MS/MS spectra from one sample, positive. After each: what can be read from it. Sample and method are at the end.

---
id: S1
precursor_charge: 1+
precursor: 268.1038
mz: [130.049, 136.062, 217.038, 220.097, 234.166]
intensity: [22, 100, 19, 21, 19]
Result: Mass differences fit C5H8O4 to 136.062. Tentative composition C10H14N5O4+. Confidence 0.77. Retention time: 264 s. Energy setting: 50.
Possible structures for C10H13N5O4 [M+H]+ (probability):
- 2-(hydroxymethyl)-5-(2-imino-1H-purin-9-yl)oxolane-3,4-diol, N=c1nc2c(c[nH]1)ncn2C1OC(CO)C(O)C1O, p=0.16
- 2-(6-aminopurin-9-yl)oxane-3,4,5-triol, Nc1ncnc2c1ncn2C1OCC(O)C(O)C1O, p=0.04
- Adenosine, Nc1ncnc2c1ncn2C1OC(CO)C(O)C1O, p=0.03
- something else, p=0.77

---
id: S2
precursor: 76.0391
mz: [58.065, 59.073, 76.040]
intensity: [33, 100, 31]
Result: Ion formula C2H6NO2+; adduct and structure open. Retention time: 265 s. Energy setting: 50.

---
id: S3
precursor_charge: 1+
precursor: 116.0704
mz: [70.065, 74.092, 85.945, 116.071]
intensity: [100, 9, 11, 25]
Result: Mass differences fit CH2O2 to 70.065. Ion C5H10NO2+, likely [M+H]+ of C5H9NO2; structure open. Likely class: Carboxylic acids and derivatives. Confidence 0.83. Retention time: 265 s. Energy setting: 50.
Possible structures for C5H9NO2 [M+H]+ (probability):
- Proline, O=C(O)C1CCCN1, p=0.36
- something else, p=0.64

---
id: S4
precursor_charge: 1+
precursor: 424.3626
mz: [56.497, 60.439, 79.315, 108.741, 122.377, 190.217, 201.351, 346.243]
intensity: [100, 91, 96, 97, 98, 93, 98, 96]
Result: Tentative composition C22H50NO6+. A better scan would help confirm this. Much of the strong signal is not assigned to this ion. Retention time: 265 s. Energy setting: 50.

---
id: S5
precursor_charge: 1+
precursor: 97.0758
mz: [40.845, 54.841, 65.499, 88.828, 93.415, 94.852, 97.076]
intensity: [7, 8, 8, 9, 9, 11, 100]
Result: Tentative composition C5H9N2+. A better scan would help confirm this. Retention time: 265 s. Energy setting: 50.

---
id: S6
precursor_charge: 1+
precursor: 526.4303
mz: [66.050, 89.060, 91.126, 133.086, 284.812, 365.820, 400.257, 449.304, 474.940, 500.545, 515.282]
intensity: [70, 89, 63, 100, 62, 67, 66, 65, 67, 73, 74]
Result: Tentative composition C27H60NO8+. A better scan would help confirm this. Much of the strong signal is not assigned to this ion. Retention time: 265 s. Energy setting: 50.

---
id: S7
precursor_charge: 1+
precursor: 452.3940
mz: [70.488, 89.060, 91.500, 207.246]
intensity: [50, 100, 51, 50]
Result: Tentative composition C24H54NO6+. A better scan would help confirm this. Much of the strong signal is not assigned to this ion. Retention time: 265 s. Energy setting: 50.

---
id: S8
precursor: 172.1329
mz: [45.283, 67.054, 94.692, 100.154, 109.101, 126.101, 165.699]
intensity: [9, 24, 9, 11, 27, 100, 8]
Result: Assigned ions: 109.101 C8H13+, 67.054 C5H7+. Ion formula C9H18NO2+; adduct and structure open. Much of the strong signal is not assigned to this ion. The spectrum may be mixed. Retention time: 266 s. Energy setting: 50.

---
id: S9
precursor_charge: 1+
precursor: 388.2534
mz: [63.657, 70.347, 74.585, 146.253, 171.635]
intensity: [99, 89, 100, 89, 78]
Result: Tentative composition C16H38NO9+. A better scan would help confirm this. Much of the strong signal is not assigned to this ion. Retention time: 266 s. Energy setting: 50.

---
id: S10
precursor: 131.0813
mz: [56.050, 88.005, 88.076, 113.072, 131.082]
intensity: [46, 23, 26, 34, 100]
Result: Mass differences fit H2O to 113.072, HNCO to 88.076, C2H5NO2 to 56.050. Fragments: 113.072 C5H9N2O+, 88.076 C4H10NO+, 56.050 C3H6N+. Ion C5H11N2O2+, likely [M+H]+ of C5H10N2O2; structure open. Confidence 0.78. The spectrum may be mixed. Retention time: 266 s. Energy setting: 50.
Possible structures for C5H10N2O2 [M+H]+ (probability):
- 1-(2-hydroxyethyl)imidazolidin-2-one, O=C1NCCN1CCO, p=0.37
- 5-hydroxy-1,4-dimethylimidazolidin-2-one, CC1NC(=O)N(C)C1O, p=0.05
- something else, p=0.58

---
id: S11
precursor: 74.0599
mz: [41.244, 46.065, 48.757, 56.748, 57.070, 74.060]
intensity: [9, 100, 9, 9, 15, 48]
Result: Mass differences fit CO to 46.065. Ion C3H8NO+, likely [M+H]+ of C3H7NO; structure open. Confidence 0.98. The spectrum may be mixed. Retention time: 266 s. Energy setting: 50.
Possible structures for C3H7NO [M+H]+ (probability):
- Dimethylformamide, CN(C)C=O, p=0.49
- N-Methylacetamide, CNC(C)=O, p=0.11
- something else, p=0.40

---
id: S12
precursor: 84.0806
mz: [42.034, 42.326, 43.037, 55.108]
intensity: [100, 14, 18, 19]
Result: Mass differences fit C3H6 to 42.034. Ion formula C5H10N+; adduct and structure open. Possibly formed in the source. Confidence 0.98. Retention time: 267 s. Energy setting: 50.

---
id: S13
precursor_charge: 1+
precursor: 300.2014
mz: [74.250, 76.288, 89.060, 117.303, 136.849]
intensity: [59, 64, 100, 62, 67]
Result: Tentative composition C12H30NO7+. A better scan would help confirm this. Much of the strong signal is not assigned to this ion. Retention time: 267 s. Energy setting: 50.

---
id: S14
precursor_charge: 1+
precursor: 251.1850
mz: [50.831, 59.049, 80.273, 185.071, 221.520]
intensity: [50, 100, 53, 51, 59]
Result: Tentative composition C12H27O5+. A better scan would help confirm this. Much of the strong signal is not assigned to this ion. Retention time: 267 s. Energy setting: 50.

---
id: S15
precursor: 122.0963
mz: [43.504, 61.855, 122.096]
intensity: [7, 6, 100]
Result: Ion formula C8H12N+; adduct and structure open. A better scan would help confirm this. Retention time: 267 s. Energy setting: 50.

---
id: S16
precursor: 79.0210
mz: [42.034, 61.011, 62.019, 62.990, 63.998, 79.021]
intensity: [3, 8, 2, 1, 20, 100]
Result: Mass differences fit H2O to 61.011. Likely Dimethyl sulfoxide, C[S+](C)[O-] (C2H6OS, [M+H]+). Confidence 0.89. Retention time: 267 s. Energy setting: 50.
Possible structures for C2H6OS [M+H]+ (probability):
- Dimethyl sulfoxide, C[S+](C)[O-], p=0.89
- something else, p=0.11

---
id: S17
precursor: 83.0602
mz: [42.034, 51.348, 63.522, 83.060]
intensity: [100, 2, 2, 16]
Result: Ion formula C4H7N2+; adduct and structure open. A better scan would help confirm this. Confidence 0.98. Retention time: 267 s. Energy setting: 50.

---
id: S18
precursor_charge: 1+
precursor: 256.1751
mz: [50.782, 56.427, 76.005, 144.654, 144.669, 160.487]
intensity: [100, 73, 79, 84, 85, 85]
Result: Ion formula C10H26NO6+; adduct and structure open. Another ion of the same compound would help confirm this. Much of the strong signal is not assigned to this ion. Retention time: 267 s. Energy setting: 50.

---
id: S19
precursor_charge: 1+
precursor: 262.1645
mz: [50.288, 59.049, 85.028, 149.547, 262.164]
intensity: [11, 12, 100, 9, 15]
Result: Main product ions: 85.028 C4H5O2+, 59.049 C3H7O+. Ion formula C12H24NO5+; adduct and structure open. Likely class: Fatty Acyls. Confidence 0.99. Retention time: 268 s. Energy setting: 50.

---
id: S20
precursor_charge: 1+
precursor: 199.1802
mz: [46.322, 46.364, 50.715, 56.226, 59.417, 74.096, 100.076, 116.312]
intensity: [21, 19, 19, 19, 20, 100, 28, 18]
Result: Main product ions: 100.076 C5H10NO+, 74.096 C4H12N+. Ion C11H23N2O+, likely [M+H]+ of C11H22N2O; structure open. Likely class: Organic carbonic acids and derivatives. Confidence 0.89. Retention time: 268 s. Energy setting: 50.
Possible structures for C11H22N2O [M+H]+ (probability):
- 3-cyclohexyl-1,1-diethylurea, CCN(CC)C(=O)NC1CCCCC1, p=0.22
- something else, p=0.78

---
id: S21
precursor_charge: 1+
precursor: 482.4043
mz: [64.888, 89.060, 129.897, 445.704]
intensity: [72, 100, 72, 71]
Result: Ion formula C25H56NO7+; adduct and structure open. A better scan would help confirm this. Much of the strong signal is not assigned to this ion. Retention time: 268 s. Energy setting: 50.

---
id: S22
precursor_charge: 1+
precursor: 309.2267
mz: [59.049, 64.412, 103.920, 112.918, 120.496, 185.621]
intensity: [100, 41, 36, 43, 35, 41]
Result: Tentative composition C15H33O6+. Much of the strong signal is not assigned to this ion. Retention time: 268 s. Energy setting: 50.

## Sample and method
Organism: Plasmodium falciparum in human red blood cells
Mass spectrometer: Thermo Orbitrap Exploris 240
Health: infected
Treatment: vehicle (DMSO)
Strain: PfD7-GFP
Material: red blood cells
Time: 8 h
Run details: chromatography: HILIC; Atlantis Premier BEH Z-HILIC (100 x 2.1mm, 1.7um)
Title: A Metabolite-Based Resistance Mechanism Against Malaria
